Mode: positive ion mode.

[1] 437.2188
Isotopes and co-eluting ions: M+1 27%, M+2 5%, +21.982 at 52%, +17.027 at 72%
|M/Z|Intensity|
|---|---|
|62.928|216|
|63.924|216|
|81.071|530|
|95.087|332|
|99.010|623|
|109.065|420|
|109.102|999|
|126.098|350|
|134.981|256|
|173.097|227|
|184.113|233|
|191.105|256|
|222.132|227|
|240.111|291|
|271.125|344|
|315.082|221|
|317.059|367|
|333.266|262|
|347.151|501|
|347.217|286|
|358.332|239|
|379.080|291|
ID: Small ions: 109.102 C8H13+, 95.087 C7H11+, 81.071 C6H9+. No confident formula. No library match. Eluted at 1768 s. CE 15.

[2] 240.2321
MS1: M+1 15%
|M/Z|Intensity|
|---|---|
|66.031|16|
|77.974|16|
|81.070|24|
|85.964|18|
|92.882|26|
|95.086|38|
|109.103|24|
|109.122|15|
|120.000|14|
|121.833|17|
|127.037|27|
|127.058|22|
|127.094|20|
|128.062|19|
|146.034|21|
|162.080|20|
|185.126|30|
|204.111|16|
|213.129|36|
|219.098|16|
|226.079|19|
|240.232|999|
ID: Best ion formula, uncertain: C15H30NO+. A better scan would help confirm this. Eluted at 1779 s. CE 15.

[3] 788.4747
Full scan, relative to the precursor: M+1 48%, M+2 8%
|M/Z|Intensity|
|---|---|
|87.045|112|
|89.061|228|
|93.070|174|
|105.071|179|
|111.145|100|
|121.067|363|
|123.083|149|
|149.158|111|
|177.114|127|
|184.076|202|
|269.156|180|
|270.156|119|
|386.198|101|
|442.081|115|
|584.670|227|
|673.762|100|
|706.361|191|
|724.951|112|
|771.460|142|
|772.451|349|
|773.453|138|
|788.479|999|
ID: Small ions: 93.070 C7H9+, 89.061 C4H9O2+, 87.045 C4H7O2+. Commonly read as 89.061 (polyethylene glycol unit), though other structures fit. No confident formula. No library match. Eluted at 1783 s. CE 15.

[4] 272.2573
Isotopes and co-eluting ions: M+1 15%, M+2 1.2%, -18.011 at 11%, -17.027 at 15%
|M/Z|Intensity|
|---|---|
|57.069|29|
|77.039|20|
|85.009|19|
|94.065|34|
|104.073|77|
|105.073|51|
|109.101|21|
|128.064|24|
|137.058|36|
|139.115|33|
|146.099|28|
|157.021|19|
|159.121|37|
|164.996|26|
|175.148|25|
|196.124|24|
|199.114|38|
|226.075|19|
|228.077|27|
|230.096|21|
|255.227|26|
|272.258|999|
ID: Small ions: 57.069 C4H9+. No confident formula. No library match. Eluted at 1785 s. CE 15.

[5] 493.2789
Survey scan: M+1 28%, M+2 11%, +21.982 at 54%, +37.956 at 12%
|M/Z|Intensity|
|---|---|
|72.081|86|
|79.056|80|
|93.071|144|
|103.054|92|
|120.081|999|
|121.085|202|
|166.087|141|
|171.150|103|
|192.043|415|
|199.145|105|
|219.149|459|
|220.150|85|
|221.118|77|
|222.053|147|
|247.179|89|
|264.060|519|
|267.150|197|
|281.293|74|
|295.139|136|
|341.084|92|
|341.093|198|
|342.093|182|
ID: Small ions: 79.056 C6H7+, 72.081 C4H10N+. No confident formula. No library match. Eluted at 1788 s. CE 15.

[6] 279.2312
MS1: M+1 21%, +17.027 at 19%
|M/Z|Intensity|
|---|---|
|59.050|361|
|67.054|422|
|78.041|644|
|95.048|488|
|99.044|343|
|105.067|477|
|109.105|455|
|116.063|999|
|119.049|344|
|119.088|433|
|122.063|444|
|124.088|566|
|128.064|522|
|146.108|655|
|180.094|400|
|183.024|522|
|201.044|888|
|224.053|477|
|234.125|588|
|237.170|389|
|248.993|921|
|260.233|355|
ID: Small ions: 59.050 C3H7O+. No confident formula. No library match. Eluted at 1797 s. CE 15.

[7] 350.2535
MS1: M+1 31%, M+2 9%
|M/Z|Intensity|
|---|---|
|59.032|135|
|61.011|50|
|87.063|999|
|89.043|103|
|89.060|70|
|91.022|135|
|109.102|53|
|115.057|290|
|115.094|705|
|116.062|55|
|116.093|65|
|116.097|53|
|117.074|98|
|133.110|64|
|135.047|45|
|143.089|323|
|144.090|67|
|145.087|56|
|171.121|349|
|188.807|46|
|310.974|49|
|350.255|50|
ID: Small ions: 109.102 C8H13+, 89.060 C4H9O2+. No confident formula. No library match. Eluted at 1798 s. CE 15.

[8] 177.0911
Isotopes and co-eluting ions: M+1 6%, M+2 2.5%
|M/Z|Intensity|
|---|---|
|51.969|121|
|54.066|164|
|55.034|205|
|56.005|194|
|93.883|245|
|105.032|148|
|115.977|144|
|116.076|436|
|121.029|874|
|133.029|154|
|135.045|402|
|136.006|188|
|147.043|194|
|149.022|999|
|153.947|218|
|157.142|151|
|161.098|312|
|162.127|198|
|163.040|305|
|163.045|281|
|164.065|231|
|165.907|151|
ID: Losses from the precursor: C3H6 to 135.045, C4H8 to 121.029. No confident formula. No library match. Eluted at 1800 s. CE 15.

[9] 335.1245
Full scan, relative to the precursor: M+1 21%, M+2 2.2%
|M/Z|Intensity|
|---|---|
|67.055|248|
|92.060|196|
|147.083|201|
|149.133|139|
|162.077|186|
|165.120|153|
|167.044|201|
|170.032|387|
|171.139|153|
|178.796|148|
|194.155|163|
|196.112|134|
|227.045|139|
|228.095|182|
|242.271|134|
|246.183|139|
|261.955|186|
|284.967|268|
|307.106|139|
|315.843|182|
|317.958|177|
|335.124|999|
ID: Small ions: 149.133 C11H17+, 67.055 C5H7+. No confident formula. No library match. Eluted at 1801 s. CE 15.

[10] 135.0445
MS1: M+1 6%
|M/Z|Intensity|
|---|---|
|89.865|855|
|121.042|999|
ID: The ion is C8H7O2+. Possibly formed in the source. Much of the strong signal is not assigned to this ion. Eluted at 1802 s. CE 15.

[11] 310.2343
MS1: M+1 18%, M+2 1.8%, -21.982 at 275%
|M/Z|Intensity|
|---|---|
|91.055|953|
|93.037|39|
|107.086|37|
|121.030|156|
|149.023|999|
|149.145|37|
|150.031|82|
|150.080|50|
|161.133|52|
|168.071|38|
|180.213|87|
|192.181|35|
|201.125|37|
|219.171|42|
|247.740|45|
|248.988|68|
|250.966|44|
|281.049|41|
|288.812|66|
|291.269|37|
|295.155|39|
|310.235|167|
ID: The ion is C16H33NNaO3+. Another ion of the same compound would help confirm this. Eluted at 1805 s. CE 15.

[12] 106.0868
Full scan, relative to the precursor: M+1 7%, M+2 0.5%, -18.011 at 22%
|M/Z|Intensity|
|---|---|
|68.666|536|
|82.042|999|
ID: Best ion formula, uncertain: C4H12NO2+. Possibly formed in the source. Much of the strong signal is not assigned to this ion. Eluted at 1805 s. CE 15.

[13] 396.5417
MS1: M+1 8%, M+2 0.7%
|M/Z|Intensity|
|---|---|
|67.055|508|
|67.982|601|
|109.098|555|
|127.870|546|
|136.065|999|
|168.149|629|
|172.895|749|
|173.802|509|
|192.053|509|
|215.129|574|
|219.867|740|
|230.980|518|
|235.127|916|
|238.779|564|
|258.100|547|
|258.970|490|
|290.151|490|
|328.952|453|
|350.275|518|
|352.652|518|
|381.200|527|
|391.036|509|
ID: Likely multiply charged ion. Another ion of the same compound would help confirm this. Eluted at 1806 s. CE 15.

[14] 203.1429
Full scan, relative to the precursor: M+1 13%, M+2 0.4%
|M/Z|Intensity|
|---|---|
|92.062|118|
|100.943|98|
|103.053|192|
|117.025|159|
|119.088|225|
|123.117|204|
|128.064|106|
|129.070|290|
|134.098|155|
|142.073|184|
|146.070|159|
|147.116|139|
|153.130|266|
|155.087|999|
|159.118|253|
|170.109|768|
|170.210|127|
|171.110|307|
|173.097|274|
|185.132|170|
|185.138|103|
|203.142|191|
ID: Best ion formula, uncertain: C14H19O+. A better scan would help confirm this. Much of the strong signal is not assigned to this ion. Eluted at 1807 s. CE 15.

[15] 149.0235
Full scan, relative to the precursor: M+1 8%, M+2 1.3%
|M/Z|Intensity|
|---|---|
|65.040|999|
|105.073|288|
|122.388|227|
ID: The ion is C8H5O3+. A better scan would help confirm this. Eluted at 1810 s. CE 15.
Peaks:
  65.040 C5H5+ (C3O3 lost)

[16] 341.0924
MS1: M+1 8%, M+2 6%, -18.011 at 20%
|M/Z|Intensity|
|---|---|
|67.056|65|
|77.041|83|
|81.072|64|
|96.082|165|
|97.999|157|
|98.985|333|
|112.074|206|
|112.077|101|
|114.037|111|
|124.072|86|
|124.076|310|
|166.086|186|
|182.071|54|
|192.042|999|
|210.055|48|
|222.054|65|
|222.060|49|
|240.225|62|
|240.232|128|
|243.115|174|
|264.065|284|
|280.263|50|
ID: Losses from the precursor: H3PO4 to 243.115. Small ions: 67.056 C5H7+. No confident formula. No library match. Eluted at 1825 s. CE 15.

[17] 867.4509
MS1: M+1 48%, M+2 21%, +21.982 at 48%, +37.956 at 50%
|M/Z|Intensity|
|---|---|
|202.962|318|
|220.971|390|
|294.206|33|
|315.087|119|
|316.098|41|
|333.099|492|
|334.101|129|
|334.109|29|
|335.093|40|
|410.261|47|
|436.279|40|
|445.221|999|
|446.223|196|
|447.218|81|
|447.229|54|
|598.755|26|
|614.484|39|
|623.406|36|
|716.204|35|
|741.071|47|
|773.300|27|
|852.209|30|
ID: Likely formula C20H38O7S ([2M+Na]+, ion C40H76NaO14S2+). Another ion of the same compound would help confirm this. Eluted at 1825 s. CE 15.

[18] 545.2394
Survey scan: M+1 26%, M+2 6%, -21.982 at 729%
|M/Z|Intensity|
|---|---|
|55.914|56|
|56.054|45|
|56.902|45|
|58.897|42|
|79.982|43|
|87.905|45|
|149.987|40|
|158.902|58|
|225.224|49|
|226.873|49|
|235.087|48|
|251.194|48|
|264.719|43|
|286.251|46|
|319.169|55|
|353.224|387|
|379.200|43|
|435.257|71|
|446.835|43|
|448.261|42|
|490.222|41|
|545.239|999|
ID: Tentative formulas, best first: C33H34N2NaO4+ (50% of fragment height). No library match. Eluted at 1826 s. CE 15.

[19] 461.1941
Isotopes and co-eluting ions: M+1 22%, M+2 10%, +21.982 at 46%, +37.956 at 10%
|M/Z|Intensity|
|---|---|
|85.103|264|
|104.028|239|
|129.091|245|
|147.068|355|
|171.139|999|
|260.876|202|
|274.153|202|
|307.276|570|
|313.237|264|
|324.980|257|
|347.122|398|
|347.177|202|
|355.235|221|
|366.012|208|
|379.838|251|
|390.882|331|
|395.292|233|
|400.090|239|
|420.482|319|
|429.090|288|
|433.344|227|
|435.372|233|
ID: The ion is C20H38KO7S+. Another ion of the same compound would help confirm this. Much of the strong signal is not assigned to this ion. Eluted at 1827 s. CE 15.

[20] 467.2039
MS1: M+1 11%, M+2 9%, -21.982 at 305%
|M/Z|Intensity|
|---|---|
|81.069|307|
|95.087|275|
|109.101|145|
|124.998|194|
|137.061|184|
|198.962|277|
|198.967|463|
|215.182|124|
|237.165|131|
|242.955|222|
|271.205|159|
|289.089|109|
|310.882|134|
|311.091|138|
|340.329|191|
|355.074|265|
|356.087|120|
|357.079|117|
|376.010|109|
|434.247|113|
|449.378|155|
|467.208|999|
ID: Small ions: 109.101 C8H13+, 95.087 C7H11+. No confident formula. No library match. Eluted at 1827 s. CE 15.

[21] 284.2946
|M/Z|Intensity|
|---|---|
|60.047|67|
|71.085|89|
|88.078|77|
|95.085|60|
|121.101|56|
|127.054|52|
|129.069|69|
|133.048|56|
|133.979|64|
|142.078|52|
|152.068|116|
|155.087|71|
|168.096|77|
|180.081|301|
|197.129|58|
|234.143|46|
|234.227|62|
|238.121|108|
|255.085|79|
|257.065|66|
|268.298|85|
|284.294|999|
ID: Best ion formula, uncertain: C18H38NO+. The call may need more than this one scan. The spectrum may be mixed. Eluted at 1830 s. CE 15.

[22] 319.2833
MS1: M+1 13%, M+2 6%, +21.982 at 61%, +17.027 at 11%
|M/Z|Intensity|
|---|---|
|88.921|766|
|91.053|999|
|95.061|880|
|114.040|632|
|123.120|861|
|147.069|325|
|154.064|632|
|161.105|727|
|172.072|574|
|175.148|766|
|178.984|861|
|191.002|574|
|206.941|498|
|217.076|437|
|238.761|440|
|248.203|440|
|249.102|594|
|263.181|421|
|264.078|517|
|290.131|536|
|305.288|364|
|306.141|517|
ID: Small ions: 95.061 C5H7N2+. No confident formula. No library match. Eluted at 1831 s. CE 15.

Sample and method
Acquired on: Waters SYNAPT G2-S
